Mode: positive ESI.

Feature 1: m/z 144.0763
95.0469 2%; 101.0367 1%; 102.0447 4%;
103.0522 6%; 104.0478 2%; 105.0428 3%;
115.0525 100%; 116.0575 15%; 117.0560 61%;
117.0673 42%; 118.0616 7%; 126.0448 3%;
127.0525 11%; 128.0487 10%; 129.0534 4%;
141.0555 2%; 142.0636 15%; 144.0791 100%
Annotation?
Unassigned. RT 124 s.

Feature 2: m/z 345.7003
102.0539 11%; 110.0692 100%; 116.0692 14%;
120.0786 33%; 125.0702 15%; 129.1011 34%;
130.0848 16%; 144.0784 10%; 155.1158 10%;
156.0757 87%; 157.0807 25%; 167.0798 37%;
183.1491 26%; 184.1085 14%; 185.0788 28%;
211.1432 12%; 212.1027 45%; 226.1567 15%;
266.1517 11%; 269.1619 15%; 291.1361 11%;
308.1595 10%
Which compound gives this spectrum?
By mass alone: 129.1011 C6H13N2O+, 125.0702 C6H9N2O+, 116.0692 C5H10NO2+, 102.0539 C4H8NO2+. RT 242 s.

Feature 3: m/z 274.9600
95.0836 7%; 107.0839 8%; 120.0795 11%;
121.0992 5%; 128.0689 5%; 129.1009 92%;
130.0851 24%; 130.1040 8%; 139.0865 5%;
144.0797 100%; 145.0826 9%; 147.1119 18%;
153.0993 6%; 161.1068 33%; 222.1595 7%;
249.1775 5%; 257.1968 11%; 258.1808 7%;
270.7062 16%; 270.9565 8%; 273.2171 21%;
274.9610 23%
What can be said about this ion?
Not annotated. RT 325 s.

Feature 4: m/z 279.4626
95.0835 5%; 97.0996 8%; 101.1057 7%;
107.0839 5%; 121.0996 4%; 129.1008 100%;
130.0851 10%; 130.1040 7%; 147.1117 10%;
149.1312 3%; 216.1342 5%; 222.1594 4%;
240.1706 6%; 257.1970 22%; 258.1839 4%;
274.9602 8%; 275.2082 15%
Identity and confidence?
No annotation. RT 336 s.

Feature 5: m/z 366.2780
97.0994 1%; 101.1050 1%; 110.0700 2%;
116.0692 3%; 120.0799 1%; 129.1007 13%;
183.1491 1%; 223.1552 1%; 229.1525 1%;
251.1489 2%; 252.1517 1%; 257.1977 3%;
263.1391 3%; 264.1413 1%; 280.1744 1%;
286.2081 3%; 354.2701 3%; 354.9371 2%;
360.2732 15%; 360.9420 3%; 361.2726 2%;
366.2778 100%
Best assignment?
By mass alone: 120.0799 C8H10N+, 116.0692 C5H10NO2+, 110.0700 C5H8N3+. RT 348 s.

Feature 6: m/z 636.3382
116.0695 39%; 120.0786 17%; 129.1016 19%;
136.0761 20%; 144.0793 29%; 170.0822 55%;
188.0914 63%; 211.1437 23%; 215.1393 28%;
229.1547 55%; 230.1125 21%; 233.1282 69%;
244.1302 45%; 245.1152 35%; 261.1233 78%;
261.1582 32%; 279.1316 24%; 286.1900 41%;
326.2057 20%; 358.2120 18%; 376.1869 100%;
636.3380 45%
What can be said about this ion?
By mass alone: 144.0793 C10H10N+, 129.1016 C6H13N2O+, 116.0695 C5H10NO2+. RT 367 s.

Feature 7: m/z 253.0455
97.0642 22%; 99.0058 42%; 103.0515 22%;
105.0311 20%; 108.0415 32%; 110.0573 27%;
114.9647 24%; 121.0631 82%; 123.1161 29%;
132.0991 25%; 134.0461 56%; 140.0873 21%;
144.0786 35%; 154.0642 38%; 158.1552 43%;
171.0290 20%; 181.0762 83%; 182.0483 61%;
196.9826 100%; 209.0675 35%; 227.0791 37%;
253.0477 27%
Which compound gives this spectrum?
Neutral losses: C4H8 to 196.9826. By mass alone: 97.0642 C6H9O+. RT 395 s.

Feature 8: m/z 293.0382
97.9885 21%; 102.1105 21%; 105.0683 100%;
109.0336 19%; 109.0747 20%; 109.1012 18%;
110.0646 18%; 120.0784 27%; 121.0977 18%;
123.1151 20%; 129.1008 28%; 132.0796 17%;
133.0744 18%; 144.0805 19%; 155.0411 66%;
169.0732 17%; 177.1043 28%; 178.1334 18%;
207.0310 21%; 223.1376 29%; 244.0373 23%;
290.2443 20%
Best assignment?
By mass alone: 109.0747 C6H9N2+. RT 396 s.

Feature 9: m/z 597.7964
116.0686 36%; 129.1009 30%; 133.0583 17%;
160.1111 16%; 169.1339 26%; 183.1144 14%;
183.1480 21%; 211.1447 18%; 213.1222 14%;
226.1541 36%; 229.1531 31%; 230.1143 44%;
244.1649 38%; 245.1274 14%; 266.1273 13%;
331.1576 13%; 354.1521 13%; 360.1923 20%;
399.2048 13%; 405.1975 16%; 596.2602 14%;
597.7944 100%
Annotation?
By mass alone: 160.1111 C11H14N+, 129.1009 C6H13N2O+. RT 407 s.

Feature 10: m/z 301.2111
95.0837 63% [C7H11+]; 96.0870 3%; 97.0994 1%;
98.0218 5% [C4H4NO2+]; 99.0057 9%; 99.1161 1%;
102.0894 2%; 105.0673 2%; 109.0993 10% [C8H13+];
116.0330 24% [C4H6NO3+]; 133.0597 100% [C4H9N2O3+]; 134.0625 5%;
151.1467 11% [C11H19+]; 168.1771 1%; 169.1584 7%;
186.1848 27%; 187.1880 2%; 248.1405 1%;
284.1852 9%
What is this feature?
Likely formula C15H28N2O4 ([M+H]+, ion C15H29N2O4+). This scan alone may not settle the call. (p = 0.92). RT 469 s.

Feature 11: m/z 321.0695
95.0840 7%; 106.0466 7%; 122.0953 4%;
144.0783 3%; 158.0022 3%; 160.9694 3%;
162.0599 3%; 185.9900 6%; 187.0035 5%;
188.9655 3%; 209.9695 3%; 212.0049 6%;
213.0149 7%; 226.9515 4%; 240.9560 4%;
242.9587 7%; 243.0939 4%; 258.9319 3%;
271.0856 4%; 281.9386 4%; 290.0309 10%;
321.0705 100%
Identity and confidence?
By mass alone: 95.0840 C7H11+. RT 495 s.

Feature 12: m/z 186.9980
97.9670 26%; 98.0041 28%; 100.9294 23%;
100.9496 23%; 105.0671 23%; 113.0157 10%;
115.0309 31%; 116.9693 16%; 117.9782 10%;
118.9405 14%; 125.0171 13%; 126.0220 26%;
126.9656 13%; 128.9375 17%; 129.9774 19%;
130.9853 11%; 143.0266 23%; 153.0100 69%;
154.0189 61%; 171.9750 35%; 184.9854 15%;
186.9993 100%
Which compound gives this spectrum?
Neutral losses: H2S to 153.0100. RT 496 s.

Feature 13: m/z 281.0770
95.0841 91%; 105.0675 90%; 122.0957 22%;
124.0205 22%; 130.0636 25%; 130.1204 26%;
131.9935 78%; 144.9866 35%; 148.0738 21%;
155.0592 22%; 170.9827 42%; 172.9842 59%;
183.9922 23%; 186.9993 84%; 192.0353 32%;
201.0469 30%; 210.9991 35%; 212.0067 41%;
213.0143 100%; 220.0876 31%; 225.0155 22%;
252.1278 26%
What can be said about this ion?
Neutral losses: C5H8 to 213.0143. By mass alone: 130.0636 C9H8N+, 122.0957 C8H12N+, 95.0841 C7H11+. RT 496 s.

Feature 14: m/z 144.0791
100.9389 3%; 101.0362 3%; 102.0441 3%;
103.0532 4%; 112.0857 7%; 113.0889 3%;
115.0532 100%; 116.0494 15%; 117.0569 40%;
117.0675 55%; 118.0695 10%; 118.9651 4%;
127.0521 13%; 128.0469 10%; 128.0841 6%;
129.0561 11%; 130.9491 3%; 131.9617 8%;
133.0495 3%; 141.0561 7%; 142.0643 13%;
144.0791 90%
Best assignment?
Neutral losses: NH3 to 127.0521, HCN to 117.0675. By mass alone: 142.0643 C10H8N+, 115.0532 C9H7+. RT 500 s.

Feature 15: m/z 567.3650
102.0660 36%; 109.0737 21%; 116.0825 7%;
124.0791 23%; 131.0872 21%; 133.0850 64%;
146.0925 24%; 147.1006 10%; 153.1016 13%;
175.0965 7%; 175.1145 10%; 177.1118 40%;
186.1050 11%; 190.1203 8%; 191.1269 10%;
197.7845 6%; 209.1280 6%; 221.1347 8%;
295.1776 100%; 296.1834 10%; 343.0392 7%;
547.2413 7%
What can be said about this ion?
By mass alone: 147.1006 C7H15O3+, 133.0850 C6H13O3+. RT 502 s.

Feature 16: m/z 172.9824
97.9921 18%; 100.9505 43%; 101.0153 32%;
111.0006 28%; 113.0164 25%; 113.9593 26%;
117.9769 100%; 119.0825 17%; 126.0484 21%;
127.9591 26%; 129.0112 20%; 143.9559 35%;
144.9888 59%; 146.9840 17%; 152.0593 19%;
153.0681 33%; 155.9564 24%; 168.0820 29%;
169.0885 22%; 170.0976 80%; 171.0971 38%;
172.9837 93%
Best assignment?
Neutral losses: CH3NO to 127.9591. RT 541 s.

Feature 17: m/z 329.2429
95.0832 21%; 97.0996 19% [C7H13+]; 98.1007 8%;
99.0890 4%; 105.0697 4%; 109.1000 19% [C8H13+];
115.0507 5%; 116.0322 27% [C4H6NO3+]; 123.1166 28% [C9H15+];
133.0595 100% [C4H9N2O3+]; 149.0569 4%; 157.9743 4%;
161.0721 4%; 165.8724 4%; 180.9821 4%;
185.9644 4%; 197.1884 10% [C13H25O+]; 214.2144 22% [C13H28NO+];
226.8400 5%; 308.2936 4%; 312.2166 11%;
314.2231 4%
Best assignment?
Likely formula C17H32N2O4 ([M+H]+, ion C17H33N2O4+). Class: Carboxylic acids and derivatives. This scan alone may not settle the call. (p = 0.92). RT 546 s.

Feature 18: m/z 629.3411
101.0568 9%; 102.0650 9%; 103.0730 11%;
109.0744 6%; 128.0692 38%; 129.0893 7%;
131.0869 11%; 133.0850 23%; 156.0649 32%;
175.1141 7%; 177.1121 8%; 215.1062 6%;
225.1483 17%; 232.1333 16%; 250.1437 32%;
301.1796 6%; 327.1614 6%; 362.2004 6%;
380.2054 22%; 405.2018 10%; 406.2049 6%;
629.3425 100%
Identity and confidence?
By mass alone: 133.0850 C6H13O3+, 128.0692 C6H10NO2+, 109.0744 C6H9N2+, 102.0650 C3H8N3O+. RT 560 s.

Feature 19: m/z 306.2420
103.0529 3%; 105.0680 100% [C8H9+]; 106.0709 8%;
107.0826 1%; 121.0995 2%; 122.0947 22% [C8H12N+];
123.0975 2%; 130.0634 3%; 144.0795 5% [C10H10N+];
145.0825 6%; 148.0742 10% [C9H10NO+]; 149.1315 1%;
190.1223 1%; 288.2311 13%; 289.2337 3%
Best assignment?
The ion is C19H32NO2+. This scan alone may not settle the call. (p = 0.96). RT 576 s.

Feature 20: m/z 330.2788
95.0840 4%; 97.0983 4%; 103.0509 7%;
105.0316 3%; 105.0681 100% [C8H9+]; 106.0727 5%;
119.0818 3%; 122.0943 20% [C8H12N+]; 125.0955 3%;
129.0681 3%; 129.9777 3%; 135.1152 3%;
141.1095 3%; 143.9706 2%; 148.0740 3%;
176.1076 4%; 190.8721 2%; 202.1084 3%;
218.1538 5%; 220.0200 3%; 231.9017 3%;
330.2795 16% [C22H36NO+ (precursor)]
Annotation?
Likely formula C22H35NO ([M+H]+, ion C22H36NO+). This scan alone may not settle the call. (p = 0.86). RT 608 s.
Ranked candidates for C22H35NO [M+H]+: 4-(2-heptylcyclopropyl)-N-(2-phenylethyl)butanamide, CCCCCCCC1CC1CCCC(=O)NCCc1ccccc1, p=0.17 | something else, p=0.83

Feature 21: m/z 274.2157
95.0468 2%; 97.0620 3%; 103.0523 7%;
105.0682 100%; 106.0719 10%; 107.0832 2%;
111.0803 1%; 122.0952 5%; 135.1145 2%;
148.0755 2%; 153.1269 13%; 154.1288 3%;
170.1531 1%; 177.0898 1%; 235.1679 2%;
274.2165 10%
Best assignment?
Tentative formulas, best first: C18H28NO+ (score 0.62, explains 35%). Under C18H28NO+: assigned ions: 153.1269 C10H17O+, 122.0952 C8H12N+, 105.0682 C8H9+, 103.0523 C8H7+. RT 620 s.

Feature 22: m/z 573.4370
133.0841 2%; 157.0834 1%; 288.2353 3%;
298.2138 100% [C20H28NO+]; 299.2169 16%; 300.2209 1%;
301.1399 15%; 302.1443 3%
What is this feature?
Best ion formula, uncertain: C36H58N2NaO2+. Another ion of the same compound would help confirm this. (p = 0.60). RT 634 s.

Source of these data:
Species: Xenorhabdus
Acquired on: impact
Study design: UPLC-HRMS screen of 30 entomopathogenic bacterial strains of the genera Xenorhabdus and Photorhabdus. Culture extracts of each strain were measured alongside blanks and medium controls to compare their metabolite profiles.
Preparation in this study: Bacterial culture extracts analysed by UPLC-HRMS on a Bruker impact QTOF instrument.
Dataset: Xenorhabdus Photorhabdus GoetheUni
Tags: Xenorhabdus, Photorhabus
MassIVE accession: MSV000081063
